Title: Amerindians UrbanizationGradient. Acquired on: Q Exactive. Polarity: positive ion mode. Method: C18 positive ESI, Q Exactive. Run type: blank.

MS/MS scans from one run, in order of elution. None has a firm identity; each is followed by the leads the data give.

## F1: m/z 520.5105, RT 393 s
55.0548[9] <C4H7+>
57.0705[8] <C4H9+>
59.0498[7] <C3H7O+>
67.0547[27] <C5H7+>
69.0704[26] <C5H9+>
71.0861[5] <C5H11+>
79.0544[16] <C6H7+>
81.0701[23] <C6H9+>
83.0858[24] <C6H11+>
85.1013[5] <C6H13+>
87.0443[22] <C4H7O2+>
93.0701[23] <C7H9+>
95.0855[19] <C7H11+>
97.1014[17] <C7H13+>
109.1015[8] <C8H13+>
111.1173[4] <C8H15+>
121.1014[8] <C9H13+>
135.1169[5] <C10H15+>
184.0732[8]
264.2683[25] <C18H34N+>
280.2637[62] <C18H34NO+>
286.3229[4]
347.8665[5]
406.1059[4]
502.0676[4]
502.4988[100] <C34H64NO+>
503.5048[8]
520.5079[72] <C34H66NO2+ (precursor)>
Call: C34H66NO2+; most likely C34H67NO3 as [M+H-H2O]+. No structure assigned. Confidence 0.71.

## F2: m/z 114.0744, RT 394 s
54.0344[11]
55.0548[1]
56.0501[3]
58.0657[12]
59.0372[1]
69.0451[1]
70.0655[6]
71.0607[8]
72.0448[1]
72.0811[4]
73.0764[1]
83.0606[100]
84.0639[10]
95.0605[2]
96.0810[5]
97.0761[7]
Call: The ion is C5H9N2O+. What was isolated is the M+1 isotope of that ion. Confidence 0.98.

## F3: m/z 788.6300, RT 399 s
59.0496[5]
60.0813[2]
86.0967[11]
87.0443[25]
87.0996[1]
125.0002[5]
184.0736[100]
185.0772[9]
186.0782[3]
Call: Low-mass fragments fit 87.0443 C4H7O2+, 86.0967 C5H12N+, 59.0496 C3H7O+.

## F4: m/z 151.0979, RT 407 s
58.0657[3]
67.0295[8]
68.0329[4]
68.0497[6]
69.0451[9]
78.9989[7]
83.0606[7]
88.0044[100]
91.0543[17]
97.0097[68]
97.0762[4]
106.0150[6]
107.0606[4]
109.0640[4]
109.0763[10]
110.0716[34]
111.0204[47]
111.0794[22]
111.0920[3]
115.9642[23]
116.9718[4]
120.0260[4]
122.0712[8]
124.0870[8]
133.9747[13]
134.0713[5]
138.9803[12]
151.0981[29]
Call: The ion is C7H11N4+. A better scan would help confirm this. Much of the strong signal is not assigned to this ion.

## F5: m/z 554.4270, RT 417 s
57.0341[25] <C3H5O+>
57.0705[34] <C4H9+>
59.0497[26] <C3H7O+>
71.0859[41] <C5H11+>
73.0287[100] <C3H5O2+>
85.1013[25] <C6H13+>
87.0443[5] <C4H7O2+>
89.0600[76] <C4H9O2+>
91.0575[10]
99.1166[7] <C7H15+>
115.9645[7]
117.0906[7] <C6H13O2+>
133.0860[64] <C6H13O3+>
157.1234[6] <C9H17O2+>
177.1121[12] <C8H17O4+>
184.8129[6]
199.9334[5]
223.0647[18]
225.0424[7]
299.0627[7]
327.2005[26] <C14H31O8+>
355.0722[23]
447.3441[9]
458.5330[6]
Call: C28H60NO9+; most likely C28H56O9 as [M+NH4]+. No structure assigned. A better scan would help confirm this. Confidence 0.88.
Ranked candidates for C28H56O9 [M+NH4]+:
- CCCCCCCCCCCCCC(=O)OCCOCCOCCOCCOCCOCCOCCO (21%)
- other (79%)

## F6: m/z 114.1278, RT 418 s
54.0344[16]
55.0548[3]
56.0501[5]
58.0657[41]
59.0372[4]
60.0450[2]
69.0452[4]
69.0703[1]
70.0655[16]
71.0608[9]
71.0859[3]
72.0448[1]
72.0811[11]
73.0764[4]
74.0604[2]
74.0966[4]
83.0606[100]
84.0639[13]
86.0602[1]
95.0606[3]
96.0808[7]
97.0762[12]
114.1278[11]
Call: C7H16N+; most likely C7H15N as [M+H]+. No structure assigned.

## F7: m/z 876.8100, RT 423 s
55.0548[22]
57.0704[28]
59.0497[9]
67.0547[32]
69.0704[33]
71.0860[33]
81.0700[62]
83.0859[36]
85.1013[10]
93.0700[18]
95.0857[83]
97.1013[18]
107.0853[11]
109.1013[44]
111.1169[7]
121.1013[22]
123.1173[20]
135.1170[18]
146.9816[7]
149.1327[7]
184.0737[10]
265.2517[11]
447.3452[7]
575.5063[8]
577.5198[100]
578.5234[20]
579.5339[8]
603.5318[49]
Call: Low-mass fragments fit 149.1327 C11H17+, 135.1170 C10H15+, 123.1173 C9H15+, 121.1013 C9H13+, 111.1169 C8H15+, 109.1013 C8H13+, 107.0853 C8H11+, 97.1013 C7H13+, 95.0857 C7H11+, 93.0700 C7H9+, 85.1013 C6H13+, 83.0859 C6H11+, 81.0700 C6H9+, 71.0860 C5H11+, 69.0704 C5H9+, 67.0547 C5H7+, 59.0497 C3H7O+, 57.0704 C4H9+, 55.0548 C4H7+.

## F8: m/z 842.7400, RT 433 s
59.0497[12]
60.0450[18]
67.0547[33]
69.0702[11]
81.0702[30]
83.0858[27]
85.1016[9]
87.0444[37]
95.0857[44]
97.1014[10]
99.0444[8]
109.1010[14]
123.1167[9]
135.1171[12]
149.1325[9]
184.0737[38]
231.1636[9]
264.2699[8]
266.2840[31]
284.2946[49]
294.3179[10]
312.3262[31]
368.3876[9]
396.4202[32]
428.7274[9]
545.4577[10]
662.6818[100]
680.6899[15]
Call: Precursor loses C6H10O5 to 680.6899. Low-mass fragments fit 149.1325 C11H17+, 135.1171 C10H15+, 123.1167 C9H15+, 109.1010 C8H13+, 99.0444 C5H7O2+, 97.1014 C7H13+, 95.0857 C7H11+, 87.0444 C4H7O2+, 85.1016 C6H13+, 83.0858 C6H11+, 81.0702 C6H9+, 69.0702 C5H9+, 67.0547 C5H7+, 60.0450 C2H6NO+, 59.0497 C3H7O+.

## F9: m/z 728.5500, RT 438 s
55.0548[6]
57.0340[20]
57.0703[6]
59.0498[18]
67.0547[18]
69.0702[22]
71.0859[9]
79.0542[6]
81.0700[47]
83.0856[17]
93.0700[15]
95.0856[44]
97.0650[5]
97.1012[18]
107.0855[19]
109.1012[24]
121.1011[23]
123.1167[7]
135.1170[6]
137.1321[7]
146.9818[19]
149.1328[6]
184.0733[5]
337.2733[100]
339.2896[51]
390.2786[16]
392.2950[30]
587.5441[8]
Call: Low-mass fragments fit 149.1328 C11H17+, 137.1321 C10H17+, 135.1170 C10H15+, 123.1167 C9H15+, 121.1011 C9H13+, 109.1012 C8H13+, 107.0855 C8H11+, 97.1012 C7H13+, 97.0650 C6H9O+, 95.0856 C7H11+, 93.0700 C7H9+, 83.0856 C6H11+, 81.0700 C6H9+, 79.0542 C6H7+, 71.0859 C5H11+, 69.0702 C5H9+, 67.0547 C5H7+, 59.0498 C3H7O+, 57.0703 C4H9+, 57.0340 C3H5O+, 55.0548 C4H7+.

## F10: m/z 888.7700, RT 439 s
55.0547[11] <C4H7+>
57.0704[36] <C4H9+>
59.0496[20] <C3H7O+>
67.0547[62] <C5H7+>
69.0704[37] <C5H9+>
71.0858[27] <C5H11+>
79.0545[24] <C6H7+>
81.0701[98] <C6H9+>
83.0858[40] <C6H11+>
85.1015[12] <C6H13+>
87.0441[22] <C4H7O2+>
93.0700[41] <C7H9+>
95.0857[100] <C7H11+>
97.1010[26] <C7H13+>
107.0856[30] <C8H11+>
109.1013[63] <C8H13+>
121.1011[52] <C9H13+>
123.1166[24] <C9H15+>
133.1013[11] <C10H13+>
135.1168[32] <C10H15+>
147.1169[11] <C11H15+>
149.1328[24] <C11H17+>
161.1325[11] <C12H17+>
277.2155[11] <C18H29O2+>
447.3470[11] <C28H47O4+>
573.4883[30] <C37H65O4+>
575.5054[25] <C37H67O4+>
599.5036[19] <C39H67O4+>
Call: C55H102NO7+; most likely C55H98O7 as [M+NH4]+. No structure assigned. Likely class: Glycerolipids. Confidence 0.83.

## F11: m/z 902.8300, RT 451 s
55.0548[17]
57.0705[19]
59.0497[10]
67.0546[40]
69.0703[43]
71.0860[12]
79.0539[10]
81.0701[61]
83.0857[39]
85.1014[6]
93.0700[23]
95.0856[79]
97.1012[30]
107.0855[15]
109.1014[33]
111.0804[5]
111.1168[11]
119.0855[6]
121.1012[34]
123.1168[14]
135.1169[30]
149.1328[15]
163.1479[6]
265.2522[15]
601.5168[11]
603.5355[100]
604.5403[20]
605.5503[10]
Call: Low-mass fragments fit 163.1479 C12H19+, 149.1328 C11H17+, 135.1169 C10H15+, 123.1168 C9H15+, 121.1012 C9H13+, 119.0855 C9H11+, 111.1168 C8H15+, 111.0804 C7H11O+, 109.1014 C8H13+, 107.0855 C8H11+, 97.1012 C7H13+, 95.0856 C7H11+, 93.0700 C7H9+, 85.1014 C6H13+, 83.0857 C6H11+, 81.0701 C6H9+, 79.0539 C6H7+, 71.0860 C5H11+, 69.0703 C5H9+, 67.0546 C5H7+, 59.0497 C3H7O+, 57.0705 C4H9+, 55.0548 C4H7+.

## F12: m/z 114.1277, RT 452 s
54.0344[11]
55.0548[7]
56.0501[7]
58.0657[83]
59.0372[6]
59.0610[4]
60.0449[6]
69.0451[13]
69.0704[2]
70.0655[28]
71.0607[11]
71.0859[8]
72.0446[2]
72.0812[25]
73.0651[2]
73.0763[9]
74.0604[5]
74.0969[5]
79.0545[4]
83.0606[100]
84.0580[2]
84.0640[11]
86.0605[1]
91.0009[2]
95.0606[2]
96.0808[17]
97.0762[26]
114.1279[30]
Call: C7H16N+; most likely C7H15N as [M+H]+. No structure assigned.

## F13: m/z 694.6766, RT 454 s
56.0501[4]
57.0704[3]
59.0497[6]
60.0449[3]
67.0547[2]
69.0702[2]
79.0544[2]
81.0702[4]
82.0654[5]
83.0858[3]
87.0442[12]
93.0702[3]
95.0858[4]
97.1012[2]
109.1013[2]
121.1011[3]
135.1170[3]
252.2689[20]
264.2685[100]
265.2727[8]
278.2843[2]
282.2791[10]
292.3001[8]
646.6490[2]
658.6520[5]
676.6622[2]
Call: Low-mass fragments fit 87.0442 C4H7O2+, 59.0497 C3H7O+.

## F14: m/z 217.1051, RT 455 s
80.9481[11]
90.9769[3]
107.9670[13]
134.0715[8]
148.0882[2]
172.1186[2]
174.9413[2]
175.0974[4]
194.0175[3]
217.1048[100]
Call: Likely inorganic or metal-containing ion. Confidence 0.80.

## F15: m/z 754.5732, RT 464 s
55.0549[14] <C4H7+>
57.0340[42] <C3H5O+>
57.0704[100] <C4H9+>
67.0546[29] <C5H7+>
69.0702[26] <C5H9+>
71.0859[99] <C5H11+>
79.0544[14] <C6H7+>
81.0701[40] <C6H9+>
83.0858[21] <C6H11+>
85.1014[67] <C6H13+>
86.0966[19] <C5H12N+>
91.0544[15] <C7H7+>
93.0700[21] <C7H9+>
95.0856[34] <C7H11+>
97.1013[14] <C7H13+>
105.0699[15] <C8H9+>
107.0856[11] <C8H11+>
109.1013[16] <C8H13+>
119.0859[12] <C9H11+>
121.1015[16] <C9H13+>
146.9820[37]
184.0732[13] <C5H15NO4P+>
337.2738[29] <C21H37O3+>
339.2899[28] <C21H39O3+>
361.2736[11] <C23H37O3+>
362.2779[14]
363.2893[16] <C23H39O3+>
613.5566[45] <C41H73O3+>
Call: Tentative composition C43H81NO7P+. Confidence 0.86.

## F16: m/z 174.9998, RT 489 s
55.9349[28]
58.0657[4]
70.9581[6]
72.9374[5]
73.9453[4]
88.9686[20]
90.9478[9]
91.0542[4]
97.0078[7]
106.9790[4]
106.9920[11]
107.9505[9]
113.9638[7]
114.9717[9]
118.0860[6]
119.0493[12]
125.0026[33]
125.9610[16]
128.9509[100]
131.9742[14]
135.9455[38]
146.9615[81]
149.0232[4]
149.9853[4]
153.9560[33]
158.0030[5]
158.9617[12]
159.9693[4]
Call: Likely inorganic or metal-containing ion. Confidence 0.80.

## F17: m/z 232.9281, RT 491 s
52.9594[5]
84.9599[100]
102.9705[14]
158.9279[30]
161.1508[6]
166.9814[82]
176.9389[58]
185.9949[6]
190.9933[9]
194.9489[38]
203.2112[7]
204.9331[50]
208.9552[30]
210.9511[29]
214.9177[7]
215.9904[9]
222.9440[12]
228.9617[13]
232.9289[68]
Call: Likely inorganic or metal-containing ion. Confidence 0.80.

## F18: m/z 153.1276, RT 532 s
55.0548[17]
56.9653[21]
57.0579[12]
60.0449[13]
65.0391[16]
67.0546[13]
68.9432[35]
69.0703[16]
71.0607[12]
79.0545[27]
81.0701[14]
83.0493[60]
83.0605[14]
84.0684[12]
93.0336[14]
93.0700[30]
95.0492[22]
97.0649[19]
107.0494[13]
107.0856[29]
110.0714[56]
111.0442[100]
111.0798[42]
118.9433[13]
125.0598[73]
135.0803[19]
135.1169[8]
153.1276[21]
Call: The ion is C10H17O+.
